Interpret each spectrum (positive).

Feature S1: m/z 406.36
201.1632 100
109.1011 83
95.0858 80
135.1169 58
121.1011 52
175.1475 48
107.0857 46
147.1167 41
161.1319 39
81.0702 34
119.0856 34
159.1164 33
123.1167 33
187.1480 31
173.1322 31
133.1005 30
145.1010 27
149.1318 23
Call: Low-mass fragments fit 173.1322 C13H17+, 147.1167 C11H15+, 145.1010 C11H13+, 123.1167 C9H15+, 119.0856 C9H11+, 109.1011 C8H13+, 107.0857 C8H11+, 95.0858 C7H11+, 81.0702 C6H9+. No formula scored well. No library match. Retention 49 s.

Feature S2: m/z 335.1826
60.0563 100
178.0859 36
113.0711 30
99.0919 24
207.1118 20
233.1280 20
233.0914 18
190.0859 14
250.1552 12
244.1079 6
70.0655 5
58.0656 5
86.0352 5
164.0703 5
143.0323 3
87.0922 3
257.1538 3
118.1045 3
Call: Low-mass fragments fit 113.0711 C5H9N2O+, 99.0919 C5H11N2+, 70.0655 C4H8N+, 58.0656 C3H8N+. No formula scored well. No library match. Retention 79 s.

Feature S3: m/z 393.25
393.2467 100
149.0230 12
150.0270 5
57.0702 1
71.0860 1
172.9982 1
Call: Low-mass fragments fit 149.0230 C8H5O3+, 71.0860 C5H11+, 57.0702 C4H9+. No formula scored well. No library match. Retention 81 s.

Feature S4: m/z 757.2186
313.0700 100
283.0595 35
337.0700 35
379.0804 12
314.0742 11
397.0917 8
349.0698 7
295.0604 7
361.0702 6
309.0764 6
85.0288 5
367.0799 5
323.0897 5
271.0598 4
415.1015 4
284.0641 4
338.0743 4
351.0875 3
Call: Low-mass fragments fit 85.0288 C4H5O2+. No formula scored well. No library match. Retention 94 s.

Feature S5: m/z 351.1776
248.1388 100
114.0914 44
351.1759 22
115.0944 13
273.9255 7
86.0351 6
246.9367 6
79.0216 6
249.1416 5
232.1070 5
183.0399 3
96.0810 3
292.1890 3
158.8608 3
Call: Low-mass fragments fit 114.0914 C6H12NO+. No formula scored well. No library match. Retention 120 s.

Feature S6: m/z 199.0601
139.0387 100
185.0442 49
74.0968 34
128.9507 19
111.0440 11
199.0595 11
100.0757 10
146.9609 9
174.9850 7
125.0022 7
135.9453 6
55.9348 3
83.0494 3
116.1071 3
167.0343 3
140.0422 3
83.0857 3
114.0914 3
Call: Low-mass fragments fit 139.0387 C7H7O3+, 111.0440 C6H7O2+. No formula scored well. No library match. Retention 132 s.

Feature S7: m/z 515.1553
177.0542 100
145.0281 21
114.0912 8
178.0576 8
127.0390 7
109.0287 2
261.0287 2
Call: Low-mass fragments fit 127.0390 C6H7O3+, 114.0912 C6H12NO+. No formula scored well. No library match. Retention 167 s.

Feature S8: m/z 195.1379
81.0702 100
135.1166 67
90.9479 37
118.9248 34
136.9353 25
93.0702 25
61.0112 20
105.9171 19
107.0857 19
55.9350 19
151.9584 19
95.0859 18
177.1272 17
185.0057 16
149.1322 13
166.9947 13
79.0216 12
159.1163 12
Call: Low-mass fragments fit 149.1322 C11H17+, 107.0857 C8H11+, 95.0859 C7H11+, 93.0702 C7H9+, 81.0702 C6H9+. No formula scored well. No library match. Retention 177 s.

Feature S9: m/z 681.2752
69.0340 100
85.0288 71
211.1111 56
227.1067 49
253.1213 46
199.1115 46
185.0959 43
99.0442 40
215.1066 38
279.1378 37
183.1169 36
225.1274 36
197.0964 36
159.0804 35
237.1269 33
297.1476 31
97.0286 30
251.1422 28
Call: Low-mass fragments fit 99.0442 C5H7O2+, 97.0286 C5H5O2+, 85.0288 C4H5O2+, 69.0340 C4H5O+. No formula scored well. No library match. Retention 178 s.

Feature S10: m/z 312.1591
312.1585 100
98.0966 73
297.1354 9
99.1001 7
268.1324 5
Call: Low-mass fragments fit 98.0966 C6H12N+. No formula scored well. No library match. Retention 193 s.

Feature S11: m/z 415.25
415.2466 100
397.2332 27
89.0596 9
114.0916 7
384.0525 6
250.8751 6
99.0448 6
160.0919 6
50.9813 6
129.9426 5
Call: Low-mass fragments fit 114.0916 C6H12NO+, 89.0596 C4H9O2+. No formula scored well. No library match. Retention 196 s.

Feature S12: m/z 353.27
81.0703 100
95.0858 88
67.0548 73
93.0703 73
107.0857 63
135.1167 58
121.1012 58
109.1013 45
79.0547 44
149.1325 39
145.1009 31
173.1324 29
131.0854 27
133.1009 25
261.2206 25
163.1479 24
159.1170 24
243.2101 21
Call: Low-mass fragments fit 163.1479 C12H19+, 149.1325 C11H17+, 145.1009 C11H13+, 131.0854 C10H11+, 109.1013 C8H13+, 107.0857 C8H11+, 95.0858 C7H11+, 93.0703 C7H9+, 81.0703 C6H9+, 79.0547 C6H7+, 67.0548 C5H7+. No formula scored well. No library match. Retention 257 s.

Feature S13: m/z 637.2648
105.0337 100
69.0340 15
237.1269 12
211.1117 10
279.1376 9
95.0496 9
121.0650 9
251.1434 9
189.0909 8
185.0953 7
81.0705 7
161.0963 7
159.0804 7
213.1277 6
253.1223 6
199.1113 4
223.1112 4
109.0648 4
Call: Low-mass fragments fit 159.0804 C11H11O+, 121.0650 C8H9O+, 95.0496 C6H7O+, 69.0340 C4H5O+. No formula scored well. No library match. Retention 330 s.

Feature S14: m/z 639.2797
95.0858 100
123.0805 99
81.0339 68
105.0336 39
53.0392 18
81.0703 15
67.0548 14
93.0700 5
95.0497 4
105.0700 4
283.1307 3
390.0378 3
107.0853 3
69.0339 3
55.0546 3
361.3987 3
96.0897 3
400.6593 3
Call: Low-mass fragments fit 123.0805 C8H11O+, 95.0858 C7H11+, 93.0700 C7H9+, 81.0703 C6H9+, 81.0339 C5H5O+, 67.0548 C5H7+. No formula scored well. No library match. Retention 356 s.

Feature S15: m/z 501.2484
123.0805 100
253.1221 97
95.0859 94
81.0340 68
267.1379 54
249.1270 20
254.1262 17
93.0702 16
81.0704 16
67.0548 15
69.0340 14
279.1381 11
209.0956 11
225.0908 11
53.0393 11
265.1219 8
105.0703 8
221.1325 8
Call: Low-mass fragments fit 123.0805 C8H11O+, 105.0703 C8H9+, 95.0859 C7H11+, 93.0702 C7H9+, 81.0704 C6H9+, 81.0340 C5H5O+. No formula scored well. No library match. Retention 358 s.

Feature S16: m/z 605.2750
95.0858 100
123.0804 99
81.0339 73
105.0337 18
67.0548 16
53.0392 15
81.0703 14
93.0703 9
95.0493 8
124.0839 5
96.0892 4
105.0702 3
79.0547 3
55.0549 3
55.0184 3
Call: Low-mass fragments fit 123.0804 C8H11O+, 95.0858 C7H11+, 95.0493 C6H7O+, 93.0703 C7H9+, 81.0703 C6H9+, 81.0339 C5H5O+, 67.0548 C5H7+. No formula scored well. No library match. Retention 393 s.

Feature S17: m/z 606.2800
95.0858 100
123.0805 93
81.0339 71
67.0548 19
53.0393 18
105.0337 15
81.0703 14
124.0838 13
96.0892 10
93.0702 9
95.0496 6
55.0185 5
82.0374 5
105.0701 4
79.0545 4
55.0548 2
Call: Low-mass fragments fit 123.0805 C8H11O+, 95.0858 C7H11+, 95.0496 C6H7O+, 93.0702 C7H9+, 81.0703 C6H9+, 81.0339 C5H5O+, 67.0548 C5H7+. No formula scored well. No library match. Retention 394 s.

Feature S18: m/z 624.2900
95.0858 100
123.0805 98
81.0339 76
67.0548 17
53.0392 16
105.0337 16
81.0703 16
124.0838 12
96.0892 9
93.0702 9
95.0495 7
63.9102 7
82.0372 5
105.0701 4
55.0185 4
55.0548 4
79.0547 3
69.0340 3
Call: Low-mass fragments fit 123.0805 C8H11O+, 95.0858 C7H11+, 95.0495 C6H7O+, 93.0702 C7H9+, 81.0703 C6H9+, 81.0339 C5H5O+. No formula scored well. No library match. Retention 397 s.

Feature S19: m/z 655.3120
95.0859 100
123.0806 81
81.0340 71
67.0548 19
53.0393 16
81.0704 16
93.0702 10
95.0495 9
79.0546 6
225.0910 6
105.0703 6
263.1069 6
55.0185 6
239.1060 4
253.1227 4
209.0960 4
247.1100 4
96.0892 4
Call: Low-mass fragments fit 123.0806 C8H11O+, 105.0703 C8H9+, 95.0859 C7H11+, 95.0495 C6H7O+, 93.0702 C7H9+, 81.0704 C6H9+, 81.0340 C5H5O+, 79.0546 C6H7+. No formula scored well. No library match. Retention 398 s.

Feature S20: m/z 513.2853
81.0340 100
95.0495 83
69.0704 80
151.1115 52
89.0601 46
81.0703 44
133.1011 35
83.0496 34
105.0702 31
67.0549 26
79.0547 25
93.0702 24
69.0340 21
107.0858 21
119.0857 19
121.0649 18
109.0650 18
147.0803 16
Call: Low-mass fragments fit 151.1115 C10H15O+, 147.0803 C10H11O+, 121.0649 C8H9O+, 119.0857 C9H11+, 109.0650 C7H9O+, 107.0858 C8H11+, 105.0702 C8H9+, 95.0495 C6H7O+, 93.0702 C7H9+, 89.0601 C4H9O2+, 83.0496 C5H7O+, 81.0703 C6H9+, 81.0340 C5H5O+, 79.0547 C6H7+, 69.0340 C4H5O+. No formula scored well. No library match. Retention 405 s.

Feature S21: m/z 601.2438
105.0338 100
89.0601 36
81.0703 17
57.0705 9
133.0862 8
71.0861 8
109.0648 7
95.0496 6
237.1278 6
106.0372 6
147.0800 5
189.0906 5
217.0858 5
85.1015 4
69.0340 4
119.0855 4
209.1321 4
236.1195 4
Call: Low-mass fragments fit 109.0648 C7H9O+, 95.0496 C6H7O+, 89.0601 C4H9O2+, 81.0703 C6H9+. No formula scored well. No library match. Retention 406 s.

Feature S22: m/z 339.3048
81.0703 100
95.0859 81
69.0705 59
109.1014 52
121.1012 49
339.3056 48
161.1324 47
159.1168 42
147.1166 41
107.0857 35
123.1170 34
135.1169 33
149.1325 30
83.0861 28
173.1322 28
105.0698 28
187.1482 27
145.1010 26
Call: Low-mass fragments fit 173.1322 C13H17+, 161.1324 C12H17+, 159.1168 C12H15+, 149.1325 C11H17+, 147.1166 C11H15+, 145.1010 C11H13+, 123.1170 C9H15+, 109.1014 C8H13+, 107.0857 C8H11+, 105.0698 C8H9+, 95.0859 C7H11+, 83.0861 C6H11+, 81.0703 C6H9+. No formula scored well. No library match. Retention 429 s.

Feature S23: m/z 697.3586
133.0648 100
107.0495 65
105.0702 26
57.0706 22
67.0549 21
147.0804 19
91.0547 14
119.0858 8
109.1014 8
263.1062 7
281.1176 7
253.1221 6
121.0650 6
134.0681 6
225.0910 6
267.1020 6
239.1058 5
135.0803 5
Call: Low-mass fragments fit 135.0803 C9H11O+, 121.0650 C8H9O+, 119.0858 C9H11+, 109.1014 C8H13+, 107.0495 C7H7O+, 105.0702 C8H9+, 91.0547 C7H7+. No formula scored well. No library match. Retention 440 s.

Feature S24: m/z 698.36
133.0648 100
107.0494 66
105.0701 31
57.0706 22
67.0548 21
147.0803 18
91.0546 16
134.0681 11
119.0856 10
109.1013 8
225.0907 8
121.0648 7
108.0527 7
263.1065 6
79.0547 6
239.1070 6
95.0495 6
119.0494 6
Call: Low-mass fragments fit 147.0803 C10H11O+, 121.0648 C8H9O+, 119.0856 C9H11+, 109.1013 C8H13+, 107.0494 C7H7O+, 105.0701 C8H9+, 95.0495 C6H7O+, 91.0546 C7H7+, 79.0547 C6H7+. No formula scored well. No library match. Retention 441 s.

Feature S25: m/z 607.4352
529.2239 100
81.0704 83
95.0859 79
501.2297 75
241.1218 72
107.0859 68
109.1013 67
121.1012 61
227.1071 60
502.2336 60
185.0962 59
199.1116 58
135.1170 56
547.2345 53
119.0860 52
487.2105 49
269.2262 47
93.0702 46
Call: Low-mass fragments fit 119.0860 C9H11+, 109.1013 C8H13+, 107.0859 C8H11+, 95.0859 C7H11+, 93.0702 C7H9+, 81.0704 C6H9+. No formula scored well. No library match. Retention 447 s.

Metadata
Organism or sample type: Euphorbiaceae
MS platform: Q-Exactive Plus
Preparation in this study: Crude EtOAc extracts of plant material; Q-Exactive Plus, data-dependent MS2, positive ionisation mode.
Material: plant crude extract
Method: Q-Exactive Plus, ddMS2, positive mode
Extract: ethyl acetate
Setting: New Caledonia
Project: New Caledonian Euphorbiaceae part1
Tags: euphorbiaceae, new-caledonia
Repository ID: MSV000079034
